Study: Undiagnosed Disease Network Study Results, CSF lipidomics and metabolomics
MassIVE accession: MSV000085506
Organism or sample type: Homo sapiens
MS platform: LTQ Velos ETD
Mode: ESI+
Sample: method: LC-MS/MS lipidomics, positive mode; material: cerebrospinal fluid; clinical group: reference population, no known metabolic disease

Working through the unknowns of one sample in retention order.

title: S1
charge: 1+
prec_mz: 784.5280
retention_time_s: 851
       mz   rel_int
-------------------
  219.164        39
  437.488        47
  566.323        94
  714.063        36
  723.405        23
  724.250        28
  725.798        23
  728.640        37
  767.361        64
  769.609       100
Ion formula probably C48H70N3O6+. Another ion of the same compound would help confirm this. Some main peaks are unassigned, so the spectrum may be mixed.

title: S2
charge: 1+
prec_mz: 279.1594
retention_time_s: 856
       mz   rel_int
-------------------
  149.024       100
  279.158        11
Ion C16H23O4+, likely [M+H]+ of C16H22O4; structure open. Class: Benzene and substituted derivatives. This scan alone may not settle the call.
Assigned peaks: 149.024 C8H5O3+ (loss of C8H18O) | 279.158 C16H23O4+ precursor
Ranked candidates for C16H22O4 [M+H]+: Diisobutyl phthalate, CC(C)COC(=O)c1ccccc1C(=O)OCC(C)C, p=0.30 | Dibutyl phthalate, CCCCOC(=O)c1ccccc1C(=O)OCCCC, p=0.06 | Octyl hydrogen phthalate, CCCCCCCCOC(=O)c1ccccc1C(=O)O, p=0.05 | not listed, p=0.59

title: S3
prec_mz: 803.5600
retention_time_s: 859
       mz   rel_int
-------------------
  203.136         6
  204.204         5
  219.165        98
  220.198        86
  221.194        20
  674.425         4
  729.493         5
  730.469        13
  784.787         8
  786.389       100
Ion formula probably C48H73N4O6+. What was isolated is the M+2 isotope of that ion.

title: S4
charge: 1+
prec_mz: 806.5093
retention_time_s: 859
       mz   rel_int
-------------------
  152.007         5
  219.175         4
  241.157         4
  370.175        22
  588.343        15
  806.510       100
[M+Na]+ of C48H69N3O6; a weak lead is CC(C)Cc1cc(Cn2c(=O)n(Cc3cc(CC(C)C)c(O)c(C(C)(C)C)c3)c(=O)n(Cc3cc(CC(C)C)c(O)c(C(C)(C)C)c3)c2=O)cc(C(C)(C)C)c1O or something close to it. Class: Benzene and substituted derivatives.
Assigned peaks: 152.007 C3H3N3NaO3+ | 219.175 C15H23O+ | 241.157 C15H22NaO+ | 370.175 C18H25N3NaO4+ | 806.510 C48H69N3NaO6+ precursor
Ranked candidates for C48H69N3O6 [M+Na]+: Irganox 3114, CC(C)(C)c1cc(Cn2c(=O)n(Cc3cc(C(C)(C)C)c(O)c(C(C)(C)C)c3)c(=O)n(Cc3cc(C(C)(C)C)c(O)c(C(C)(C)C)c3)c2=O)cc(C(C)(C)C)c1O, p=0.30 | CC(C)Cc1cc(Cn2c(=O)n(Cc3cc(CC(C)C)c(O)c(C(C)(C)C)c3)c(=O)n(Cc3cc(CC(C)C)c(O)c(C(C)(C)C)c3)c2=O)cc(C(C)(C)C)c1O, p=0.03 | not listed, p=0.67

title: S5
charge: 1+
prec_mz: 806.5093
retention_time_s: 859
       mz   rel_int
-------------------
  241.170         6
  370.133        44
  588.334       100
Ion C48H69N3NaO6+, likely [M+Na]+ of C48H69N3O6; structure open. Class: Benzene and substituted derivatives. This scan alone may not settle the call.
Assigned peaks: 241.170 C16H21N2+ | 588.334 C36H46NO6+
Ranked candidates for C48H69N3O6 [M+Na]+: Irganox 3114, CC(C)(C)c1cc(Cn2c(=O)n(Cc3cc(C(C)(C)C)c(O)c(C(C)(C)C)c3)c(=O)n(Cc3cc(C(C)(C)C)c(O)c(C(C)(C)C)c3)c2=O)cc(C(C)(C)C)c1O, p=0.30 | not listed, p=0.70

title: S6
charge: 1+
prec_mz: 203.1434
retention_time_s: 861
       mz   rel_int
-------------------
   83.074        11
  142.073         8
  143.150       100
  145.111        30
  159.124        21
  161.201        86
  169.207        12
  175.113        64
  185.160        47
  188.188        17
Ion formula probably C14H19O+. This scan alone may not settle the call.

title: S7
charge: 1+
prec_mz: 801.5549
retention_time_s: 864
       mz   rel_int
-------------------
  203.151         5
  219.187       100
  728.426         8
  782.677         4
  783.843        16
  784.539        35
[M+NH4]+ of C48H69N3O6; best candidate, uncertain: Irganox 3114, CC(C)(C)c1cc(Cn2c(=O)n(Cc3cc(C(C)(C)C)c(O)c(C(C)(C)C)c3)c(=O)n(Cc3cc(C(C)(C)C)c(O)c(C(C)(C)C)c3)c2=O)cc(C(C)(C)C)c1O. This scan alone may not settle the call.
Assigned peaks: 203.151 C8H19N4O2+ | 219.187 C14H23N2+
Ranked candidates for C48H69N3O6 [M+NH4]+: Irganox 3114, CC(C)(C)c1cc(Cn2c(=O)n(Cc3cc(C(C)(C)C)c(O)c(C(C)(C)C)c3)c(=O)n(Cc3cc(C(C)(C)C)c(O)c(C(C)(C)C)c3)c2=O)cc(C(C)(C)C)c1O, p=0.57 | not listed, p=0.43

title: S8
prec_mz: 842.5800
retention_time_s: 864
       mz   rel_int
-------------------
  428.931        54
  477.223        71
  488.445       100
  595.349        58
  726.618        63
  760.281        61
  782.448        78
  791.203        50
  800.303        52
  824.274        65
Ion formula probably C50H76N5O6+. Another ion of the same compound would help confirm this.

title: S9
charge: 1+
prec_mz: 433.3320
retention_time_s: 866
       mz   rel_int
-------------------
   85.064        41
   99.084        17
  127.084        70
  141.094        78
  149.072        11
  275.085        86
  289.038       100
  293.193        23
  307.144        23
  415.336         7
Ion formula probably C27H45O4+. This scan alone may not settle the call. Some main peaks are unassigned, so the spectrum may be mixed.

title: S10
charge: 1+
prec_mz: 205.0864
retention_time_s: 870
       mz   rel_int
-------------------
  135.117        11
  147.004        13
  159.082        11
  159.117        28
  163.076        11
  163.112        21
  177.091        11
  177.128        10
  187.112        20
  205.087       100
Ion formula probably C12H13O3+. This scan alone may not settle the call.

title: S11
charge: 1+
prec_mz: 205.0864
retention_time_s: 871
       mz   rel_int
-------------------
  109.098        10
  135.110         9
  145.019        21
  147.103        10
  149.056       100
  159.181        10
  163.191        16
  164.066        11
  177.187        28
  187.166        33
Ion formula probably C12H13O3+. This scan alone may not settle the call. Some main peaks are unassigned, so the spectrum may be mixed.

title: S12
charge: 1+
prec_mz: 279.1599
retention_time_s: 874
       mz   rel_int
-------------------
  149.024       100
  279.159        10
Ion C16H23O4+, likely [M+H]+ of C16H22O4; structure open. Class: Benzene and substituted derivatives.
Assigned peaks: 149.024 C8H5O3+ (loss of C8H18O) | 279.159 C16H23O4+ precursor
Ranked candidates for C16H22O4 [M+H]+: Dibutyl phthalate, CCCCOC(=O)c1ccccc1C(=O)OCCCC, p=0.34 | Octyl hydrogen phthalate, CCCCCCCCOC(=O)c1ccccc1C(=O)O, p=0.06 | Diisobutyl phthalate, CC(C)COC(=O)c1ccccc1C(=O)OCC(C)C, p=0.06 | not listed, p=0.54

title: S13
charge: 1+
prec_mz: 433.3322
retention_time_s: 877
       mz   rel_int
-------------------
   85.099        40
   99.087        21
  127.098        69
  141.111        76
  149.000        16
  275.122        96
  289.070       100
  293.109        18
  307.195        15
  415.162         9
Composition C27H45O4+; not identified further. This scan alone may not settle the call. Some main peaks are unassigned, so the spectrum may be mixed.

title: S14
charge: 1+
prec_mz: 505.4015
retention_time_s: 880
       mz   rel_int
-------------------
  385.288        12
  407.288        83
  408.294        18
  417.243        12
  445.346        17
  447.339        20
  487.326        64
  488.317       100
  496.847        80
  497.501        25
Ion formula probably C30H53N2O4+. This scan alone may not settle the call.

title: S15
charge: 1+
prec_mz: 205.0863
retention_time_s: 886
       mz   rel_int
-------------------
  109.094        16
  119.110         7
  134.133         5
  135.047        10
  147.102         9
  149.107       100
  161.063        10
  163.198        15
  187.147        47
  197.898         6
Ion formula probably C12H13O3+. This scan alone may not settle the call. Some main peaks are unassigned, so the spectrum may be mixed.

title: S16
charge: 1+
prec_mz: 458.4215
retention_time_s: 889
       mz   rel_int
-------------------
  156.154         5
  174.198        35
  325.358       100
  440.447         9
Composition C27H56NO4+; not identified further. This scan alone may not settle the call.

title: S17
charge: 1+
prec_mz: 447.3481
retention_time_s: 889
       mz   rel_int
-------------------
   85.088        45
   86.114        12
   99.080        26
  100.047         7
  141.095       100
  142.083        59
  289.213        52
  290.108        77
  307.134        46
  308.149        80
Ion formula probably C28H47O4+. This scan alone may not settle the call. Some main peaks are unassigned, so the spectrum may be mixed.

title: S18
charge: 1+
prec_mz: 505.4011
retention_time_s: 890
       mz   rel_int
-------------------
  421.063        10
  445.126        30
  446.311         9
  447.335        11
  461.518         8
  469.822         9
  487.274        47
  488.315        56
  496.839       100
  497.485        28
Ion formula probably C30H53N2O4+. This scan alone may not settle the call. Some main peaks are unassigned, so the spectrum may be mixed.

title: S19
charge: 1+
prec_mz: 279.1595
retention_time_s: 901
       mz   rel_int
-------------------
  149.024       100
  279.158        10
Ion C16H23O4+, likely [M+H]+ of C16H22O4; structure open. Class: Benzene and substituted derivatives.
Assigned peaks: 149.024 C8H5O3+ (loss of C8H18O) | 279.158 C16H23O4+ precursor
Ranked candidates for C16H22O4 [M+H]+: Dibutyl phthalate, CCCCOC(=O)c1ccccc1C(=O)OCCCC, p=0.30 | Diisobutyl phthalate, CC(C)COC(=O)c1ccccc1C(=O)OCC(C)C, p=0.08 | MEHP, CCCCC(CC)COC(=O)c1ccccc1C(=O)O, p=0.05 | Octyl hydrogen phthalate, CCCCCCCCOC(=O)c1ccccc1C(=O)O, p=0.05 | not listed, p=0.52

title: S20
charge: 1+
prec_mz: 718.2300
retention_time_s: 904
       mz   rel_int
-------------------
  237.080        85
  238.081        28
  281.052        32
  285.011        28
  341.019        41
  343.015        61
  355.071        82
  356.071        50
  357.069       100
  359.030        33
No confident match or formula.

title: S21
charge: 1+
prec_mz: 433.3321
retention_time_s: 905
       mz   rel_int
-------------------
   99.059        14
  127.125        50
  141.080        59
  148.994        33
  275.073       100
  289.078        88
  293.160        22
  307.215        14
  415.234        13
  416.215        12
Ion formula probably C27H45O4+. This scan alone may not settle the call. Some main peaks are unassigned, so the spectrum may be mixed.

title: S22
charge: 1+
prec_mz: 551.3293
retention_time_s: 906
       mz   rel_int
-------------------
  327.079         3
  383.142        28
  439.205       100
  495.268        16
[M+H]+ of C34H47O4P; best candidate, uncertain: bis(2,4-ditert-butylphenyl) phenyl phosphate, CC(C)(C)c1ccc(OP(=O)(Oc2ccccc2)Oc2ccc(C(C)(C)C)cc2C(C)(C)C)c(C(C)(C)C)c1. Class: Organic phosphoric acids and derivatives.
Assigned peaks: 383.142 C22H24O4P+ (loss of C12H24) | 439.205 C26H32O4P+ (loss of C8H16) | 495.268 C30H40O4P+ (loss of C4H8)
Ranked candidates for C34H47O4P [M+H]+: bis(2,4-ditert-butylphenyl) phenyl phosphate, CC(C)(C)c1ccc(OP(=O)(Oc2ccccc2)Oc2ccc(C(C)(C)C)cc2C(C)(C)C)c(C(C)(C)C)c1, p=0.55 | not listed, p=0.45

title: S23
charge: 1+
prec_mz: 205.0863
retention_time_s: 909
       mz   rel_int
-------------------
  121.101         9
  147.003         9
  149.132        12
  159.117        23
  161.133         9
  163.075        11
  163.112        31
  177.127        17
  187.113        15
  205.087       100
Ion formula probably C12H13O3+. This scan alone may not settle the call.

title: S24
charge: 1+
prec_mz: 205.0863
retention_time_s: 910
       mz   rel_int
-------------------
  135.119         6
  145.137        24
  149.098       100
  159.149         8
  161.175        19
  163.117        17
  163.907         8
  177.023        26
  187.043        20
Ion formula probably C12H13O3+. This scan alone may not settle the call. Some main peaks are unassigned, so the spectrum may be mixed.

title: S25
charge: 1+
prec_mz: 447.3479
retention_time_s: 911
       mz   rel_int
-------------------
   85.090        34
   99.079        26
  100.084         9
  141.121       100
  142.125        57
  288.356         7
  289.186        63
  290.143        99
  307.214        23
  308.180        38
Ion formula probably C28H47O4+. This scan alone may not settle the call. Some main peaks are unassigned, so the spectrum may be mixed.

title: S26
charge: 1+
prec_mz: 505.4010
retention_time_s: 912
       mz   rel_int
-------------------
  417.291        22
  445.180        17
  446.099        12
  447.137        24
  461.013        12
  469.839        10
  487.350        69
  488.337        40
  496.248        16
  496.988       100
Ion formula probably C30H53N2O4+. This scan alone may not settle the call. Some main peaks are unassigned, so the spectrum may be mixed.

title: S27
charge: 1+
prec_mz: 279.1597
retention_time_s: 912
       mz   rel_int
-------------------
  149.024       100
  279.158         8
[M+H]+ of C16H22O4; a weak lead is Dibutyl phthalate, CCCCOC(=O)c1ccccc1C(=O)OCCCC or something close to it. Class: Benzene and substituted derivatives.
Assigned peaks: 149.024 C8H5O3+ (loss of C8H18O) | 279.158 C16H23O4+ precursor
Ranked candidates for C16H22O4 [M+H]+: Dibutyl phthalate, CCCCOC(=O)c1ccccc1C(=O)OCCCC, p=0.52 | Diisobutyl phthalate, CC(C)COC(=O)c1ccccc1C(=O)OCC(C)C, p=0.07 | MEHP, CCCCC(CC)COC(=O)c1ccccc1C(=O)O, p=0.05 | not listed, p=0.36

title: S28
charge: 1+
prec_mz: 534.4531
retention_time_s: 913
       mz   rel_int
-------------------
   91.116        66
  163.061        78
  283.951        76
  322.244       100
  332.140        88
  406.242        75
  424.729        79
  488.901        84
Ion formula probably C33H60NO4+. This scan alone may not settle the call. Some main peaks are unassigned, so the spectrum may be mixed.

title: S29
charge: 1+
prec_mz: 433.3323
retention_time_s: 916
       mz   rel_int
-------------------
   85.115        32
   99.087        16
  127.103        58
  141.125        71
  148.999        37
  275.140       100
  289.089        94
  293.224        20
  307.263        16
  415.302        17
Ion formula probably C27H45O4+. Some main peaks are unassigned, so the spectrum may be mixed.

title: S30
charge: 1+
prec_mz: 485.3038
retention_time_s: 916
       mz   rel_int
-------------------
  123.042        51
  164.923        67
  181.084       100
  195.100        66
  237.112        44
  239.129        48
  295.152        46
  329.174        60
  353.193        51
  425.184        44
Ion formula probably C28H46KO4+. Another ion of the same compound would help confirm this.

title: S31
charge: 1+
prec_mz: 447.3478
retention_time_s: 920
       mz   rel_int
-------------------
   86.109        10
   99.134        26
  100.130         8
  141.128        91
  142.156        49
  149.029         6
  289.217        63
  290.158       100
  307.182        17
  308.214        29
Composition C28H47O4+; not identified further. Some main peaks are unassigned, so the spectrum may be mixed.

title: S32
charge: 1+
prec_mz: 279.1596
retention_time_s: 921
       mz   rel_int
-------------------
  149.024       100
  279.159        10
Ion C16H23O4+, likely [M+H]+ of C16H22O4; structure open. Class: Benzene and substituted derivatives.
Assigned peaks: 149.024 C8H5O3+ (loss of C8H18O) | 279.159 C16H23O4+ precursor
Ranked candidates for C16H22O4 [M+H]+: Dibutyl phthalate, CCCCOC(=O)c1ccccc1C(=O)OCCCC, p=0.25 | Diisobutyl phthalate, CC(C)COC(=O)c1ccccc1C(=O)OCC(C)C, p=0.06 | Octyl hydrogen phthalate, CCCCCCCCOC(=O)c1ccccc1C(=O)O, p=0.06 | not listed, p=0.63

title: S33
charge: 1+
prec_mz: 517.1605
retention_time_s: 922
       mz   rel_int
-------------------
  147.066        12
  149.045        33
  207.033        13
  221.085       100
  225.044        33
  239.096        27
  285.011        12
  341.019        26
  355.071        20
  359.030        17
Likely siloxane background ion.

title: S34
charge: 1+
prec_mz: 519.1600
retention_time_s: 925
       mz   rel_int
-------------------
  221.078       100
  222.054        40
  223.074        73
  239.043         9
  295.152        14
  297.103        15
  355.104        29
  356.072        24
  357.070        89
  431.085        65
Likely siloxane background ion. This scan alone may not settle the call.
